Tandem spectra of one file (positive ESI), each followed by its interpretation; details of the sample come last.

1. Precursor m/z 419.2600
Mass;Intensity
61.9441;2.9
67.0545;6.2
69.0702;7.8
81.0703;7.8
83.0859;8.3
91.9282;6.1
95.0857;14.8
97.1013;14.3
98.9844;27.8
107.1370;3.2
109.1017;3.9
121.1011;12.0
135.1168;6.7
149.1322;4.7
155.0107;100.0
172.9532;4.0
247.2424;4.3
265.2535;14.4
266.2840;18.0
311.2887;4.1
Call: Fragments with one fitting formula: 135.1168 C10H15+, 121.1011 C9H13+, 97.1013 C7H13+, 95.0857 C7H11+, 83.0859 C6H11+, 81.0703 C6H9+, 69.0702 C5H9+, 67.0545 C5H7+. Retention 6.3 min.

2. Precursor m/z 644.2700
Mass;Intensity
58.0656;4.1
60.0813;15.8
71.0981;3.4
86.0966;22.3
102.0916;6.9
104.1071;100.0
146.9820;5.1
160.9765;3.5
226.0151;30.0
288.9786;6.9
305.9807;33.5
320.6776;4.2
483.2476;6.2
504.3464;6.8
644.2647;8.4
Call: Fragments with one fitting formula: 104.1071 C5H14NO+, 102.0916 C5H12NO+, 86.0966 C5H12N+, 60.0813 C3H10N+. Commonly read as 104.1071 (choline), 86.0966 (leucine or isoleucine immonium), though other structures fit. Retention 6.3 min.

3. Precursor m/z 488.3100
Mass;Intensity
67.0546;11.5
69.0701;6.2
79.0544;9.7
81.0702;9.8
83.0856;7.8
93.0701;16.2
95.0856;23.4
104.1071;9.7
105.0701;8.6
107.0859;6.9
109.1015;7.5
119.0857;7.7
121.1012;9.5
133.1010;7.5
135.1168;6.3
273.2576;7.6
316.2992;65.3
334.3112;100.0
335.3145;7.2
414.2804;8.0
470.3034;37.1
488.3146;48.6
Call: A weak lead: LPE O-18:1, C23H48NO6P, [M+Na]+. Another ion of the same compound would help confirm this. Retention 6.3 min.
Annotated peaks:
m/z 488.3146 C23H48NNaO6P+ precursor
m/z 470.3034 C23H46NNaO5P+ loss of H2O
m/z 334.3112 C22H40NO+
m/z 273.2576 C20H33+
m/z 135.1168 C10H15+
m/z 133.1010 C10H13+
m/z 121.1012 C9H13+
m/z 119.0857 C9H11+
m/z 109.1015 C8H13+
m/z 107.0859 C8H11+
m/z 105.0701 C8H9+
m/z 104.1071 C5H14NO+
m/z 95.0856 C7H11+
m/z 93.0701 C7H9+
m/z 83.0856 C6H11+
m/z 81.0702 C6H9+
m/z 79.0544 C6H7+
m/z 69.0701 C5H9+
m/z 67.0546 C5H7+

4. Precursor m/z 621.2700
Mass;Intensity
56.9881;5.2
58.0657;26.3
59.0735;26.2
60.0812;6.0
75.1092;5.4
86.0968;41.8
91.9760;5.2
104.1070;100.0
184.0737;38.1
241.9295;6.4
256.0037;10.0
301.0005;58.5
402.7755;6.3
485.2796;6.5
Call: Fragments with one fitting formula: 104.1070 C5H14NO+, 86.0968 C5H12N+, 60.0812 C3H10N+, 58.0657 C3H8N+. Commonly read as 104.1070 (choline), though other structures fit. Retention 6.3 min.

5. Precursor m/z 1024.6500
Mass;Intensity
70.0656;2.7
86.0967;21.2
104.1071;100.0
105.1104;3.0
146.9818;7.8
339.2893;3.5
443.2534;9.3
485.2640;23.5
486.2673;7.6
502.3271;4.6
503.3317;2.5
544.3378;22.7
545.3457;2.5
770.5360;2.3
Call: Fragments with one fitting formula: 104.1071 C5H14NO+, 86.0967 C5H12N+. Commonly read as 104.1071 (choline), 86.0967 (leucine or isoleucine immonium), though other structures fit. Retention 6.4 min.

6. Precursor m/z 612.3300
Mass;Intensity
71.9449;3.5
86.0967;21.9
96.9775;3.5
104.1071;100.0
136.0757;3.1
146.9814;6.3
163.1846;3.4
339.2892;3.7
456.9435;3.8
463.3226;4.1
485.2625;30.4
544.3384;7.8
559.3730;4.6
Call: Fragments with one fitting formula: 104.1071 C5H14NO+, 86.0967 C5H12N+. Commonly read as 104.1071 (choline), 86.0967 (leucine or isoleucine immonium), though other structures fit. Tentative formulas, best first: C34H50N3O3S2+ (score 0.14, explains 81%). Retention 6.4 min.

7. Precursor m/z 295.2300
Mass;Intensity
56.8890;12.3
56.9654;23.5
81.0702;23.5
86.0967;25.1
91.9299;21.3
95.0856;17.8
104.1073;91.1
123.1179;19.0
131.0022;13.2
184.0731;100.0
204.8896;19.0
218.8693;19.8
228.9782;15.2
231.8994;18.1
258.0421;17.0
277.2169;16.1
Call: Fragments with one fitting formula: 95.0856 C7H11+, 86.0967 C5H12N+, 81.0702 C6H9+. Retention 6.5 min.

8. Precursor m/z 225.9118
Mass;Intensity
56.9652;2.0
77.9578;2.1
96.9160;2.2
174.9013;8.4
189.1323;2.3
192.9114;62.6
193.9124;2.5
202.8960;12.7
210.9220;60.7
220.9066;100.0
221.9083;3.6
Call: Likely inorganic or metal-containing ion. Retention 6.5 min.

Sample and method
Species: Mus musculus
Mass spectrometer: Q Exactive
Extract: methanol-water (1:1)
Method: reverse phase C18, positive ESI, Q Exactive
Project: ABX 3D Mouse Plates 1-16
